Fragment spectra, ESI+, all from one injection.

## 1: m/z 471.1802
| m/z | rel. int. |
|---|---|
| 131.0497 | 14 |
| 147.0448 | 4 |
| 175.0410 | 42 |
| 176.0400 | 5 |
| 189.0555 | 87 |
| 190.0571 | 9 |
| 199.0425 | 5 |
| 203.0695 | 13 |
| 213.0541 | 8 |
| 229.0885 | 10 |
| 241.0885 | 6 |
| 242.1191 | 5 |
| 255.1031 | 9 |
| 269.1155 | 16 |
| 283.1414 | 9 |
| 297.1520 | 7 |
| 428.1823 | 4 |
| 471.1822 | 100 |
C29H27O6+; most likely C29H26O6 as [M+H]+. No structure assigned. This scan alone may not settle the call. (p = 0.87). Elutes at 417 s.
Assigned peaks: 131.0497 C9H7O+ | 147.0448 C9H7O2+ | 189.0555 C11H9O3+ | 213.0541 C13H9O3+ | 471.1822 C29H27O6+ (precursor)

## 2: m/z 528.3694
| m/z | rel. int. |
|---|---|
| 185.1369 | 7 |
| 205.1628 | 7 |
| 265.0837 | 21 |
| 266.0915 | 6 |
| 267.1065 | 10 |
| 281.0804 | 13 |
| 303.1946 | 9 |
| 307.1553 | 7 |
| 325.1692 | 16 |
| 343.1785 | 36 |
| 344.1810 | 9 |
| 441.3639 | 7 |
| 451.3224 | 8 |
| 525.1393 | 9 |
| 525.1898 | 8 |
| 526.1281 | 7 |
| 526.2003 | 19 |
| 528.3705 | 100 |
Tentative composition C32H50NO5+. Elutes at 428 s.

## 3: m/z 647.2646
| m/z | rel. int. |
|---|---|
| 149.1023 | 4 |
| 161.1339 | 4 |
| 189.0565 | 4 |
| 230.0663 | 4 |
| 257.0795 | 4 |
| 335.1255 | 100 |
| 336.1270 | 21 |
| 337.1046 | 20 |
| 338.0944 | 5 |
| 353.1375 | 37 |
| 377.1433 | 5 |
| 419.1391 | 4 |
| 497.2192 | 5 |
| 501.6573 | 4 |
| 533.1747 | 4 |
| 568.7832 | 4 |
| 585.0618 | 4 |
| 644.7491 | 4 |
Composition C38H40NaO8+; not identified further. This scan alone may not settle the call. (p = 0.95). Elutes at 425 s.
Assigned peaks: 257.0795 C13H14NaO4+ | 335.1255 C19H20NaO4+ | 337.1046 C18H18NaO5+ | 497.2192 C28H33O8+

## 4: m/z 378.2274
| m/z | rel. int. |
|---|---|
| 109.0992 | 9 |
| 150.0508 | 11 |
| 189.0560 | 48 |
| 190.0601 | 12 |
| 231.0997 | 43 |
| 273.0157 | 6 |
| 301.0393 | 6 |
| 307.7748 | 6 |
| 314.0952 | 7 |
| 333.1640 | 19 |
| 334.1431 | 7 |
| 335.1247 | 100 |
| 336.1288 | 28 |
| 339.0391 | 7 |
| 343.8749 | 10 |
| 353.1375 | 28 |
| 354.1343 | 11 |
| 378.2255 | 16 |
Tentative composition C21H32NO5+. This scan alone may not settle the call. Much of the strong signal is not assigned to this ion. Elutes at 421 s.

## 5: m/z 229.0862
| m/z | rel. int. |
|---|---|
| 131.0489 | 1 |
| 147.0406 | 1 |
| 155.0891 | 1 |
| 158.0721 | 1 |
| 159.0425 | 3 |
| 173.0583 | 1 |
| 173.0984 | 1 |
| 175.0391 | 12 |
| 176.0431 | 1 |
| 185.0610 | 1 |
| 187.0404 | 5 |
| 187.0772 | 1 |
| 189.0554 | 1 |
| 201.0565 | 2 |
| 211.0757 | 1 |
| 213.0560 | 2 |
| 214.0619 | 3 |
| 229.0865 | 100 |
C14H13O3+; most likely C14H12O3 as [M+H]+. No structure assigned. Likely class: Coumarins and derivatives. This scan alone may not settle the call. (p = 0.80). Elutes at 423 s.
Assigned peaks: 131.0489 C9H7O+ (C5H6O2 lost) | 175.0391 C10H7O3+ (C4H6 lost) | 189.0554 C11H9O3+ (C3H4 lost) | 211.0757 C14H11O2+ (H2O lost) | 214.0619 C13H10O3+• | 229.0865 C14H13O3+ (precursor)
Ranked candidates for C14H12O3 [M+H]+: Seselin, CC1(C)C=Cc2c(ccc3ccc(=O)oc23)O1: 8% | angenomalin, C=C(C)C1Cc2c(ccc3ccc(=O)oc23)O1: 7% | something else: 85%

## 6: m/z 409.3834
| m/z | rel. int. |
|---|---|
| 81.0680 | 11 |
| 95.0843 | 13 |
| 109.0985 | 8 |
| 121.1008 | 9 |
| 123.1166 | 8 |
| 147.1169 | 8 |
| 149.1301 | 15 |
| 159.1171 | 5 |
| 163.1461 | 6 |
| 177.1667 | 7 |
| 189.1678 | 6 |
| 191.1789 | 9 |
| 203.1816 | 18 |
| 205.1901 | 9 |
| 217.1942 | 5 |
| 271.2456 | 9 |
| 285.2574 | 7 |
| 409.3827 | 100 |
Composition C30H49+; not identified further. This scan alone may not settle the call. Elutes at 419 s.

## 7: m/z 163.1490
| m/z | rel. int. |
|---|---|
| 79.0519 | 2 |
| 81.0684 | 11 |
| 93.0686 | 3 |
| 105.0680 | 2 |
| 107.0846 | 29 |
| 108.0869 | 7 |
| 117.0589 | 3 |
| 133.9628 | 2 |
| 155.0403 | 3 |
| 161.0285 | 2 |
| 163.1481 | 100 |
Composition C12H19+; not identified further. This scan alone may not settle the call. Elutes at 426 s.

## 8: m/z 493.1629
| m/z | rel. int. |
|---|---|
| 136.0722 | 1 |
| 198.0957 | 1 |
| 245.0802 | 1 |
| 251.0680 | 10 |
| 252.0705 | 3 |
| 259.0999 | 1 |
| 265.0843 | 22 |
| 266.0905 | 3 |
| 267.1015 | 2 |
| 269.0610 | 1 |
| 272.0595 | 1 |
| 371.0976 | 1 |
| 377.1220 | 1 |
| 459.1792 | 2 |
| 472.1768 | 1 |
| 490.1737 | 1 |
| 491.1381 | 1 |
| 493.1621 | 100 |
C29H26NaO6+; most likely C29H26O6 as [M+Na]+. No structure assigned. Likely class: Coumarins and derivatives. (p = 0.79). Elutes at 420 s.
Assigned peaks: 245.0802 C14H13O4+ | 251.0680 C14H12NaO3+ | 265.0843 C15H14NaO3+ | 267.1015 C17H15O3+ | 493.1621 C29H26NaO6+ (precursor)

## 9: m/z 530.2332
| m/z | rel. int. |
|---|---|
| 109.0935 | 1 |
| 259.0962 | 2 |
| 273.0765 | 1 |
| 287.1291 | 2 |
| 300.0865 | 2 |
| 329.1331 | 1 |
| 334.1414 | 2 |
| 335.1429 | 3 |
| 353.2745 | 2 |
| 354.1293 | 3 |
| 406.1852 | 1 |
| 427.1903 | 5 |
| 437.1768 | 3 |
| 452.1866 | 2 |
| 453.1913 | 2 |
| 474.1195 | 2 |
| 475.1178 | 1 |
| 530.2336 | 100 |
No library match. Formula candidates: C27H36N3O6S+ (77% of fragment height). Precursor loses C6H6 to 452.1866. Elutes at 420 s.

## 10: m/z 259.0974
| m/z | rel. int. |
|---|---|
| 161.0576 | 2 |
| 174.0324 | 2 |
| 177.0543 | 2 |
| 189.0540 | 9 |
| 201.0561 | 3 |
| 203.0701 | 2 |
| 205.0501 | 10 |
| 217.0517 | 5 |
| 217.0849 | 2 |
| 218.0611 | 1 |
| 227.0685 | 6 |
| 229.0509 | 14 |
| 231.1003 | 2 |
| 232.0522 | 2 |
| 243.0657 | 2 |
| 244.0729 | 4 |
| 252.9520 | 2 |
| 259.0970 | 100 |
Composition C15H15O4+; not identified further. This scan alone may not settle the call. Elutes at 414 s.

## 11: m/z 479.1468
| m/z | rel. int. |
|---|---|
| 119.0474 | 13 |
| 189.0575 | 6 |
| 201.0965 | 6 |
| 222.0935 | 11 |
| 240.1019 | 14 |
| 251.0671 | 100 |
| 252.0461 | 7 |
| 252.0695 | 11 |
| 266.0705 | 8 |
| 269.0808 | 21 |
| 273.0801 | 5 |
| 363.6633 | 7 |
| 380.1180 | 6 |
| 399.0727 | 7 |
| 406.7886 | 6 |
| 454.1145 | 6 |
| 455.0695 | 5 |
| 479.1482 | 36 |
Composition C28H24NaO6+; not identified further. This scan alone may not settle the call. Elutes at 420 s.

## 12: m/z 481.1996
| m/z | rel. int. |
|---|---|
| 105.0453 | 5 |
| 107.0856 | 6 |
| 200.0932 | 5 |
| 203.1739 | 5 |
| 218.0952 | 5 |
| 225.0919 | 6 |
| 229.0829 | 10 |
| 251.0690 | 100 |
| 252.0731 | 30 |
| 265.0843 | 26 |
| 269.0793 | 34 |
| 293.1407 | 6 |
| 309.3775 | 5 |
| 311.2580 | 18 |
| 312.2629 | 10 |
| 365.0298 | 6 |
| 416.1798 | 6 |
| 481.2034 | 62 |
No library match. Formula: undetermined. Low-mass fragments fit 107.0856 C8H11+, 105.0453 C6H5N2+. Elutes at 426 s.

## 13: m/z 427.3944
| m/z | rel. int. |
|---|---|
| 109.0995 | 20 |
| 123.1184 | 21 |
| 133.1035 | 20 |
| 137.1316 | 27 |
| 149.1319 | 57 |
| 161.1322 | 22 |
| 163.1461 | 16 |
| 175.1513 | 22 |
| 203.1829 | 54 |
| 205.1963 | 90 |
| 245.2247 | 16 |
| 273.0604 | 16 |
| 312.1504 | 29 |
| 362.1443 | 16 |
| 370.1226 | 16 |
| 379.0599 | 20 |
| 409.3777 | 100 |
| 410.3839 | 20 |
Composition C30H51O+; not identified further. Much of the strong signal is not assigned to this ion. Elutes at 419 s.

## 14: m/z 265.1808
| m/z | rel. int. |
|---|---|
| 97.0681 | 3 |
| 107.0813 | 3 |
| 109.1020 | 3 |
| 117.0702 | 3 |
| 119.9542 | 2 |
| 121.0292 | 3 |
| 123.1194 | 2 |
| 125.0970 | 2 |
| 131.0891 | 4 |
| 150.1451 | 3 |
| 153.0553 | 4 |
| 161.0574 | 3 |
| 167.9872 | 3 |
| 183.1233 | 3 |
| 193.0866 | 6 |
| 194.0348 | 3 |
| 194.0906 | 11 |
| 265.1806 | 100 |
Tentative composition C16H25O3+. This scan alone may not settle the call. Elutes at 424 s.

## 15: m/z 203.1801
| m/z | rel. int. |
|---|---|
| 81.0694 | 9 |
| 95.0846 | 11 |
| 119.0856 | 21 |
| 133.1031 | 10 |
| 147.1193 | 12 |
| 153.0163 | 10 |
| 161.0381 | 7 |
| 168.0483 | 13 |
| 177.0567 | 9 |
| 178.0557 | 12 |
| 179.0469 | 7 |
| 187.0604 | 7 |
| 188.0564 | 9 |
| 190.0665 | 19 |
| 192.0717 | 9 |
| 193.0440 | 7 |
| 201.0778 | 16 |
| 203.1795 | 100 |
Tentative composition C15H23+. Elutes at 410 s.

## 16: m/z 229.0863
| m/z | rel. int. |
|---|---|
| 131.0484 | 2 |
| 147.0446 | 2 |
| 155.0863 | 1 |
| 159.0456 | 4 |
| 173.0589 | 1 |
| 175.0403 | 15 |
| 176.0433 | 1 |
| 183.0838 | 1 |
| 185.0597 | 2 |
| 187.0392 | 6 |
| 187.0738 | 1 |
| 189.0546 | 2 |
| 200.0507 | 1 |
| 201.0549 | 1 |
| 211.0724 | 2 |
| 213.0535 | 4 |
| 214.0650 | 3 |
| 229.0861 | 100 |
Composition C14H13O3+; not identified further. This scan alone may not settle the call. Elutes at 422 s.

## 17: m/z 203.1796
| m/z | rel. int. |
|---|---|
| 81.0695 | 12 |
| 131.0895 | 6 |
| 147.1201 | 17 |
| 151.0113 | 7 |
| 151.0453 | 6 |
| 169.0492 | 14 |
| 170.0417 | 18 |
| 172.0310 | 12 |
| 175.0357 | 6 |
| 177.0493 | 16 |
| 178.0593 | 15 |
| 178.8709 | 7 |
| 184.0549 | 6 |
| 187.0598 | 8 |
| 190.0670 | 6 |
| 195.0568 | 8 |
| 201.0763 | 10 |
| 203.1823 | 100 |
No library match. Formula: undetermined. Low-mass fragments fit 81.0695 C6H9+. Elutes at 411 s.

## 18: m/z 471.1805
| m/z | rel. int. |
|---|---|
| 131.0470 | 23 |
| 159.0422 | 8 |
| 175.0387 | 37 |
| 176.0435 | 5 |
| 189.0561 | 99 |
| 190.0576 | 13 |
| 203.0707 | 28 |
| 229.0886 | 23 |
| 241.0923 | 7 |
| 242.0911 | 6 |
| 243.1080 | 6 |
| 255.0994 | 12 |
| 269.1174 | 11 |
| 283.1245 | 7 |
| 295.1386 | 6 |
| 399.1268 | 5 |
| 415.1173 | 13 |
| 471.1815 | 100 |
Composition C29H27O6+; not identified further. This scan alone may not settle the call. Elutes at 414 s.

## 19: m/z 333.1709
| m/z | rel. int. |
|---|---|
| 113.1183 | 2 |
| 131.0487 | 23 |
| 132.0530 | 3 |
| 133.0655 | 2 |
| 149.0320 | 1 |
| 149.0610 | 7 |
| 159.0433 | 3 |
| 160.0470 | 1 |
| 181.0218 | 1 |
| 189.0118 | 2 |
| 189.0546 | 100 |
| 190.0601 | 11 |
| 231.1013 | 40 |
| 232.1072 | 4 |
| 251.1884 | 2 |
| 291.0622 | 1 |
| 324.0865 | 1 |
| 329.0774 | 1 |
Tentative composition C19H25O5+. Another ion of the same compound would help confirm this. (p = 0.73). Elutes at 420 s.
Assigned peaks: 131.0487 C9H7O+ | 189.0546 C11H9O3+ | 231.1013 C14H15O3+

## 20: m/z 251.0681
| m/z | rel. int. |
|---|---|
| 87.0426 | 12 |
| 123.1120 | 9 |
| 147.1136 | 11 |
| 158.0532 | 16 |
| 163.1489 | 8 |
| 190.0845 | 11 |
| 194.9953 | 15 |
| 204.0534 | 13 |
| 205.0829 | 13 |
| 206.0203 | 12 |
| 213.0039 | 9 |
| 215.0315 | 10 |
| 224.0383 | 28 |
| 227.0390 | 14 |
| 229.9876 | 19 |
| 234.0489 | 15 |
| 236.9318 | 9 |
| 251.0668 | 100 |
Composition C14H12NaO3+; not identified further. Another ion of the same compound would help confirm this. Much of the strong signal is not assigned to this ion. Elutes at 428 s.

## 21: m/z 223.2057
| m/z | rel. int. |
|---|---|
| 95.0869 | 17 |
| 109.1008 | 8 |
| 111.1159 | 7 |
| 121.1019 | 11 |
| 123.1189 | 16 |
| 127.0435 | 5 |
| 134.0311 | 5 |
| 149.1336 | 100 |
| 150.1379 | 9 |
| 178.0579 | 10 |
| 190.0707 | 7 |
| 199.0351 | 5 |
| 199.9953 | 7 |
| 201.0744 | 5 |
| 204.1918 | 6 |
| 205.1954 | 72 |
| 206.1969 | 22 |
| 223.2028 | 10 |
Composition C15H27O+; not identified further. This scan alone may not settle the call. (p = 0.98). Elutes at 419 s.
Assigned peaks: 109.1008 C8H13+ | 121.1019 C9H13+ | 149.1336 C11H17+ (C4H10O lost) | 205.1954 C15H25+ (H2O lost)
Ranked candidates for C15H26O [M+H]+: Bisabolol, CC(C)=CCCC(C)(O)C1CC=C(C)CC1: 13% | nerolidol, C=CC(C)(O)CCC=C(C)CCC=C(C)C: 8% | something else: 79%

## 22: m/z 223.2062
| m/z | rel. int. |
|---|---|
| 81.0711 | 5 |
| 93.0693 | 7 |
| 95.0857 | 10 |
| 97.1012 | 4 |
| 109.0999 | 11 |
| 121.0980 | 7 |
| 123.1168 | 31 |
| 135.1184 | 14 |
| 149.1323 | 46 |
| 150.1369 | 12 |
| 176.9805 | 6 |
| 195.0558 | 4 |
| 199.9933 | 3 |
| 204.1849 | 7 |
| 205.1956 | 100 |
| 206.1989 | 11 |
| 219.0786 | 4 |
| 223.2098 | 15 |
C15H27O+; most likely C15H26O as [M+H]+. No structure assigned. This scan alone may not settle the call. (p = 0.90). Elutes at 417 s.
Assigned peaks: 93.0693 C7H9+ | 95.0857 C7H11+ | 97.1012 C7H13+ | 123.1168 C9H15+ | 149.1323 C11H17+ (C4H10O lost) | 205.1956 C15H25+ (H2O lost)
Ranked candidates for C15H26O [M+H]+: Guaiol(-), CC1CCC(C(C)(C)O)CC2=C1CCC2C: 31% | Patchoulol, CC1CCC2(O)C(C)(C)C3CCC2(C)C1C3: 6% | something else: 63%

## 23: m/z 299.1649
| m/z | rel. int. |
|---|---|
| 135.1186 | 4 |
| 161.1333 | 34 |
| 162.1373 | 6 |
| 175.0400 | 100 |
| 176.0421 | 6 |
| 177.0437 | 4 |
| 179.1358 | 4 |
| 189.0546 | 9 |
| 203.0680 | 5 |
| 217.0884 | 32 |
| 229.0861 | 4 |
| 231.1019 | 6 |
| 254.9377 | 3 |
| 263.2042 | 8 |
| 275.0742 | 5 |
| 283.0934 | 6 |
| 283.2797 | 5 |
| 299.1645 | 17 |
C19H23O3+; most likely C19H22O3 as [M+H]+. No structure assigned. (p = 0.83). Elutes at 416 s.
Assigned peaks: 161.1333 C12H17+ | 175.0400 C10H7O3+ | 189.0546 C11H9O3+ | 231.1019 C14H15O3+ (C5H8 lost) | 299.1645 C19H23O3+ (precursor)

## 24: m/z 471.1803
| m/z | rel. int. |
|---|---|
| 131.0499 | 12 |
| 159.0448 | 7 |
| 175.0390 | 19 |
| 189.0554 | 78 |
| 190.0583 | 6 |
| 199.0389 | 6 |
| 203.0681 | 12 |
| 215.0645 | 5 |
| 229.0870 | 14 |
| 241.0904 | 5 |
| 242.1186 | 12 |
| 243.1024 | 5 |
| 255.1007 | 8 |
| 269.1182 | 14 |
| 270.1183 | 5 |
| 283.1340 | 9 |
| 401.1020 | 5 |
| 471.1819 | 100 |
C29H27O6+; most likely C29H26O6 as [M+H]+. No structure assigned. Likely class: Coumarins and derivatives. (p = 0.89). Elutes at 416 s.
Assigned peaks: 131.0499 C9H7O+ | 159.0448 C10H7O2+ | 175.0390 C10H7O3+ | 189.0554 C11H9O3+ | 199.0389 C12H7O3+ | 229.0870 C14H13O3+ | 243.1024 C15H15O3+ | 269.1182 C17H17O3+ | 283.1340 C18H19O3+ | 401.1020 C24H17O6+ (C5H10 lost) | 471.1819 C29H27O6+ (precursor)

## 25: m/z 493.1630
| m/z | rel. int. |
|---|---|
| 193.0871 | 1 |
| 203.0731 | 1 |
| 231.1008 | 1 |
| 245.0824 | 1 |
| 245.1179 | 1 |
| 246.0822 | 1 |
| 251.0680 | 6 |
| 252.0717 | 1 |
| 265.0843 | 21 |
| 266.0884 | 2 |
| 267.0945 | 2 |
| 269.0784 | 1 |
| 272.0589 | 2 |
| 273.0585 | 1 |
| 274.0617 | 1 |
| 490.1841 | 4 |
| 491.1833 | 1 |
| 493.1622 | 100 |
C29H26NaO6+; most likely C29H26O6 as [M+Na]+. No structure assigned. (p = 0.77). Elutes at 417 s.
Assigned peaks: 245.1179 C15H17O3+ | 251.0680 C14H12NaO3+ | 265.0843 C15H14NaO3+ | 269.0784 C14H14NaO4+ | 493.1622 C29H26NaO6+ (precursor)

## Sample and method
Sample origin: Citrus sinensis
Acquired on: maXis 4G
Preparation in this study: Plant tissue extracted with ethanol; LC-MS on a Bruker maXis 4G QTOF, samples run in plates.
Material: Roots
Hlb disease rating: 2
Strain: Parson Brown
Genotype: rootstock: Sour Orange
Health: Survivor
Title: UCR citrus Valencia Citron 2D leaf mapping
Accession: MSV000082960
